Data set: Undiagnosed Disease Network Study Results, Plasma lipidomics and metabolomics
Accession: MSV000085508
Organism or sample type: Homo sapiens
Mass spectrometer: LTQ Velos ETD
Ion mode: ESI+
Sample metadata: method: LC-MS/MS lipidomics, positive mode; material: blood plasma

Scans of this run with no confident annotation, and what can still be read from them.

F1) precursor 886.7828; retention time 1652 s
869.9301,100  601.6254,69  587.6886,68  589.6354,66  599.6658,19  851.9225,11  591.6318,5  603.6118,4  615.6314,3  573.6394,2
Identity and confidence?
Best ion formula, uncertain: C56H104NO6+.

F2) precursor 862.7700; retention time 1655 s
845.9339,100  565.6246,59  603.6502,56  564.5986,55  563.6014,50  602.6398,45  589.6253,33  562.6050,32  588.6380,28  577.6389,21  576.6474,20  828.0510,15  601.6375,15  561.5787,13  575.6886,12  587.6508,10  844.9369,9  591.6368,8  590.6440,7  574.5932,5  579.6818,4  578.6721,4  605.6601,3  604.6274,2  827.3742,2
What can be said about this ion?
Best ion formula, uncertain: C54H102NO6+. What was isolated is the M+2 isotope of that ion.

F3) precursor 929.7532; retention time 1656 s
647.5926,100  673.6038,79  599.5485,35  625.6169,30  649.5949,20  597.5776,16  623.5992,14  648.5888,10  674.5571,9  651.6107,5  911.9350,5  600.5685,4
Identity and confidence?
Ion formula C59H102NaO6+; adduct and structure open. This scan alone may not settle the call.

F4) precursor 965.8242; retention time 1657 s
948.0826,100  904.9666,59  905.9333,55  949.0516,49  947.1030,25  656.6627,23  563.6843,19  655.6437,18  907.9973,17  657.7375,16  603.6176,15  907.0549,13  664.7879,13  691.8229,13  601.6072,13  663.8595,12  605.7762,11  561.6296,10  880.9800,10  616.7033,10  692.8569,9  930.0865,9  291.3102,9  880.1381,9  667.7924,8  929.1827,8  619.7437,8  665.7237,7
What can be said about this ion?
Best ion formula, uncertain: C61H109N2O6+. This ion alone may not settle the call.

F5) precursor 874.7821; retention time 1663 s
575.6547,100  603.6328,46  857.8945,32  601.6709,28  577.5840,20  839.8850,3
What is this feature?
Best ion formula, uncertain: C55H104NO6+. This scan alone may not settle the call.

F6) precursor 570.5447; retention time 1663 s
570.5461,100[C35H72NO4+ (precursor)]  95.0851,38[C7H11+]  109.1008,26[C8H13+]  272.2959,20  121.1009,19[C9H13+]  135.1166,19[C10H15+]  225.2209,18[C15H29O+]  123.1166,14[C9H15+]  97.1010,10[C7H13+]  254.2855,9  149.1322,9[C11H17+]  111.1169,6[C8H15+]  137.1324,6[C10H17+]  93.0694,6[C7H9+]  107.0851,5[C8H11+]  96.0914,4  172.2074,4  207.2099,3[C15H27+]  110.1073,3  158.1916,3  125.1326,3[C9H17+]  163.1478,3[C12H19+]  151.1479,3[C11H19+]  153.1275,2[C10H17O+]  139.1116,2[C9H15O+]  136.1229,2  103.1383,2  144.1762,2
What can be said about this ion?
Best ion formula, uncertain: C35H72NO4+. This scan alone may not settle the call. Confidence 0.64.

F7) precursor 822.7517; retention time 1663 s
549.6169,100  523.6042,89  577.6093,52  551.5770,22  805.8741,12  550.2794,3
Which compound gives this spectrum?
Best ion formula, uncertain: C51H100NO6+.

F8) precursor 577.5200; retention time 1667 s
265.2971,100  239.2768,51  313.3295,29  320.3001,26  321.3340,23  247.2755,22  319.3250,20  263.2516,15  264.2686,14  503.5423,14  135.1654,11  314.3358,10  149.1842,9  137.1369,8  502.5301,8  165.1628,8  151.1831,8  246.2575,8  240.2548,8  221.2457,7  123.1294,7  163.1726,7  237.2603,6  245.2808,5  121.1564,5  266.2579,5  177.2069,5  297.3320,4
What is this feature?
Ion formula C37H69O4+; adduct and structure open. This scan alone may not settle the call.

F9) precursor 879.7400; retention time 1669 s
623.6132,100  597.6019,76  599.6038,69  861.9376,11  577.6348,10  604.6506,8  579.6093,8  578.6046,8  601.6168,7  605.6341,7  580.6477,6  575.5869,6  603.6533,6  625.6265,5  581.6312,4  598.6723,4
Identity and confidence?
Ion formula C55H100NaO6+; adduct and structure open. This scan alone may not settle the call.

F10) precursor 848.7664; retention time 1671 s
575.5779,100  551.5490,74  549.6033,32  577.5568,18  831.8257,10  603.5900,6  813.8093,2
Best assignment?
Ion formula C53H102NO6+; adduct and structure open. This scan alone may not settle the call.

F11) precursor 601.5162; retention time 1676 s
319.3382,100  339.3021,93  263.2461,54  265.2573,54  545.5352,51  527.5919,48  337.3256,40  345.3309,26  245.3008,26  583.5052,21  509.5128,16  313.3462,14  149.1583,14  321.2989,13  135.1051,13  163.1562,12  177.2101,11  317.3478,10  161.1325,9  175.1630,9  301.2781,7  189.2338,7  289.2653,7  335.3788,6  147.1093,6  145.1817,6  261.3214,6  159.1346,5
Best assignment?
Best ion formula, uncertain: C39H69O4+.

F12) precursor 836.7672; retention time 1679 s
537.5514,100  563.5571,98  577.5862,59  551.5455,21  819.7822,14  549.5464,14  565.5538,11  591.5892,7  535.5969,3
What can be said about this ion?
Ion formula C52H102NO6+; adduct and structure open. This scan alone may not settle the call.

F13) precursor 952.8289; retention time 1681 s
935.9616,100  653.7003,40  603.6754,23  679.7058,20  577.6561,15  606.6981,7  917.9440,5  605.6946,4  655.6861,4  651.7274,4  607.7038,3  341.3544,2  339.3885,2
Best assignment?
Best ion formula, uncertain: C61H110NO6+. Some main peaks are unassigned, so the spectrum may be mixed.

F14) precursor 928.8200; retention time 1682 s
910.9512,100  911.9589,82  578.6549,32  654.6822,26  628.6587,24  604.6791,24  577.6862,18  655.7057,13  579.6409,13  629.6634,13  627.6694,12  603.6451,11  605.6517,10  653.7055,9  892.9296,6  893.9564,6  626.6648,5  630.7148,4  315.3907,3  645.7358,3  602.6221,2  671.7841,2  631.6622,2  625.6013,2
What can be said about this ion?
Best ion formula, uncertain: C59H108NO6+. What was isolated is the M+2 isotope of that ion.

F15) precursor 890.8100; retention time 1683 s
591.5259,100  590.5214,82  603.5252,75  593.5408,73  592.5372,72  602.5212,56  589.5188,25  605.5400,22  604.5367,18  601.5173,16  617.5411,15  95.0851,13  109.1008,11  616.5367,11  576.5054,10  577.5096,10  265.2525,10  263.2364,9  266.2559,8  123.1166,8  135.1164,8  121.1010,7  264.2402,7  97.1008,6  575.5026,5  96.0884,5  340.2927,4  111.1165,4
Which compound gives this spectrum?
Best ion formula, uncertain: C56H108NO6+. This scan alone may not settle the call.

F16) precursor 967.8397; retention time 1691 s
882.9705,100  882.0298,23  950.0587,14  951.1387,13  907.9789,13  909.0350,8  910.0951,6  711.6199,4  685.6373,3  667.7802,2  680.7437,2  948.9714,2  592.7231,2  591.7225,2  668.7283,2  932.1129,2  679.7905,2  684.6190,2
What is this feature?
Best ion formula, uncertain: C61H111N2O6+. This ion alone may not settle the call. Some main peaks are unassigned, so the spectrum may be mixed.

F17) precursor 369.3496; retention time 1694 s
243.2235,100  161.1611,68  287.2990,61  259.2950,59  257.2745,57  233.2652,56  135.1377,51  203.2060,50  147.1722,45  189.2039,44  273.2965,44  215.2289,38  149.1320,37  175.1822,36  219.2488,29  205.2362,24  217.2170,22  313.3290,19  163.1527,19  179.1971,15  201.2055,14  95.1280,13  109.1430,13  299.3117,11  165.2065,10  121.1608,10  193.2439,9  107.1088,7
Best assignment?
Ion formula C27H45+; adduct and structure open. This scan alone may not settle the call. Some main peaks are unassigned, so the spectrum may be mixed.

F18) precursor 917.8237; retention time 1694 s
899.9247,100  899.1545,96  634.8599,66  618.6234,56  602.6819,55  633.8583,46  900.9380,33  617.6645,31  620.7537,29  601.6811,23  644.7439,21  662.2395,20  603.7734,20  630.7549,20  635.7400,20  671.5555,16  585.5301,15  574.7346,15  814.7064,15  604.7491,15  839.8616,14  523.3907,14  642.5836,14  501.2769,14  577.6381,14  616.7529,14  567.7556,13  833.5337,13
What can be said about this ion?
Best ion formula, uncertain: C57H109N2O6+. This scan alone may not settle the call.

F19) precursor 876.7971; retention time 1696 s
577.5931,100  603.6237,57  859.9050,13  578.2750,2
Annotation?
Best ion formula, uncertain: C55H106NO6+.
